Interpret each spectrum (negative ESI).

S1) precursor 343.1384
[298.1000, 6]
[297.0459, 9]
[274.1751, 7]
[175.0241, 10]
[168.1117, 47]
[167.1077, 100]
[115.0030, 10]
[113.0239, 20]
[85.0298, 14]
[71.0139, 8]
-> Mass differences fit C6H8O6 to 167.1077. Ion C16H23O8-, likely [M-H]- of C16H24O8; structure open. A better scan would help confirm this. Estimated probability 0.93. Retention 391 s. Collision energy 15.

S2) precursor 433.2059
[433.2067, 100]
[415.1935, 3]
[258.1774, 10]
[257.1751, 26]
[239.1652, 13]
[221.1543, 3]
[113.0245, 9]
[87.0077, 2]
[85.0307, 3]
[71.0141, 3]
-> Mass differences fit H2O to 415.1935, C6H8O6 to 257.1751. Fragments: 257.1751 C14H25O4-, 239.1652 C14H23O3-. Ion C20H33O10-, likely [M-H]- of C20H34O10; structure open. Estimated probability 0.87. Retention 394 s. Collision energy 15.

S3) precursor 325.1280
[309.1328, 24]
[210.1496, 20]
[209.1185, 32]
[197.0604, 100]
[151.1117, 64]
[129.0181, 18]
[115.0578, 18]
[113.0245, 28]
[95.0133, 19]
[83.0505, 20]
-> Best ion formula, uncertain: C16H21O7-. A better scan would help confirm this. Estimated probability 0.76. Retention 395 s. Collision energy 15.
Candidates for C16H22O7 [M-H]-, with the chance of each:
  Cc1ccc(C(C)C)c(OC2OC(C(=O)O)C(O)C(O)C2O)c1: 9%
  6-(4-butylphenoxy)-3,4,5-trihydroxyoxane-2-carboxylic acid, CCCCc1ccc(OC2OC(C(=O)O)C(O)C(O)C2O)cc1: 5%
  something else: 86%

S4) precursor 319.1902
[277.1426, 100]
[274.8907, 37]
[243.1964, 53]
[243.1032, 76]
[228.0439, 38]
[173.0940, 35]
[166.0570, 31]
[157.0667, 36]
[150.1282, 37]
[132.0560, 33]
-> Mass differences fit C3H6 to 277.1426. Ion formula C19H27O4-; adduct and structure open. A better scan would help confirm this. Some main peaks are unassigned, so the spectrum may be mixed. Retention 396 s. Collision energy 15.

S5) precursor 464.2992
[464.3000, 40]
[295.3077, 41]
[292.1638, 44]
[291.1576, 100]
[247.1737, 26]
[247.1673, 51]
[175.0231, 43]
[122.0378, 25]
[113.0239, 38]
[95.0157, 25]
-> Ion formula C26H42NO6-; adduct and structure open. A better scan would help confirm this. Retention 401 s. Collision energy 15.

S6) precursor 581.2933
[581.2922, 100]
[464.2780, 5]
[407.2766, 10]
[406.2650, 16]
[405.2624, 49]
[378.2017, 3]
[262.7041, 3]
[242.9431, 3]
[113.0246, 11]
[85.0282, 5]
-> Mass differences fit C6H8O6 to 405.2624. Ion C30H45O11-, likely [M-H]- of C30H46O11; structure open. A better scan would help confirm this. Estimated probability 0.76. Retention 402 s. Collision energy 15.

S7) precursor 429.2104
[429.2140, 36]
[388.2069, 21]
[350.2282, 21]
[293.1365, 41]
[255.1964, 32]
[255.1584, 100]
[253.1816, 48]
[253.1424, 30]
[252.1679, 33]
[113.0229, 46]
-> Best ion formula, uncertain: C21H33O9-. A better scan would help confirm this. Retention 404 s. Collision energy 15.

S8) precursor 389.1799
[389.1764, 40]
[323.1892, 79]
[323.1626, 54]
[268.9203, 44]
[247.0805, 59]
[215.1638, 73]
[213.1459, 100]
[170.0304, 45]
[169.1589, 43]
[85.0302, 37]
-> Mass differences fit C6H8O6 to 213.1459. No formula scored well. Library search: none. Retention 405 s. Collision energy 15.

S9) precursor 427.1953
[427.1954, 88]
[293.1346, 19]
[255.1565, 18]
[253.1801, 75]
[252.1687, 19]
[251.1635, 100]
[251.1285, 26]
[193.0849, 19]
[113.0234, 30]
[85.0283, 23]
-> Mass differences fit C6H8O6 to 251.1635. Best ion formula, uncertain: C21H31O9-. A better scan would help confirm this. Estimated probability 0.69. Retention 409 s. Collision energy 15.

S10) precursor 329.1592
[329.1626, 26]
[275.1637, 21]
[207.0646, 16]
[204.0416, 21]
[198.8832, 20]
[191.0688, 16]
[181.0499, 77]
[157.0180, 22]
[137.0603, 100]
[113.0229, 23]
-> Best ion formula, uncertain: C16H25O7-. A better scan would help confirm this. Retention 409 s. Collision energy 15.

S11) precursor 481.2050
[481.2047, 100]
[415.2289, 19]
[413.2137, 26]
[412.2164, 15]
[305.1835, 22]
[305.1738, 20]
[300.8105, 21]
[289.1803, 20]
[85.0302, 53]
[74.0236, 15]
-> Mass differences fit C6H8O6 to 305.1738. Best ion formula, uncertain: C24H33O10-. A better scan would help confirm this. Some main peaks are unassigned, so the spectrum may be mixed. Retention 412 s. Collision energy 15.

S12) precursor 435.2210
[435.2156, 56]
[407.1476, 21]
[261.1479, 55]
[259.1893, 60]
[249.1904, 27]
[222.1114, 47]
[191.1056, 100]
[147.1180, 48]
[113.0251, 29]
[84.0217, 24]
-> Mass differences fit C6H8O6 to 259.1893. No formula scored well. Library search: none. Retention 413 s. Collision energy 15.

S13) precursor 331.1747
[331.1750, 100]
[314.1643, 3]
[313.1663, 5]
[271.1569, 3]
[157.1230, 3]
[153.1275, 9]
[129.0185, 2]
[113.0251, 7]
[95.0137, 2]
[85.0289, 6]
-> Mass differences fit H2O to 313.1663. Best ion formula, uncertain: C16H27O7-. A better scan would help confirm this. Estimated probability 0.77. Retention 414 s. Collision energy 15.

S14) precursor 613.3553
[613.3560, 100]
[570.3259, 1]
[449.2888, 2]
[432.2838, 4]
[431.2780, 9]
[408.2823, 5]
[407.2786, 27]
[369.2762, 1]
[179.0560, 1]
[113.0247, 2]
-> No formula scored well. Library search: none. Retention 415 s. Collision energy 15.

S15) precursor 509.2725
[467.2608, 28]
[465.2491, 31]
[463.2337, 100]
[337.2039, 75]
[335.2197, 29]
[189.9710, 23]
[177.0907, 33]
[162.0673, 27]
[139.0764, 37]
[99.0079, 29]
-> Mass differences fit C2H2O to 467.2608, C2H6O to 463.2337. No formula scored well. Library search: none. Retention 417 s. Collision energy 15.

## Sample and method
Mass spectrometer: Waters SYNAPT G2-S
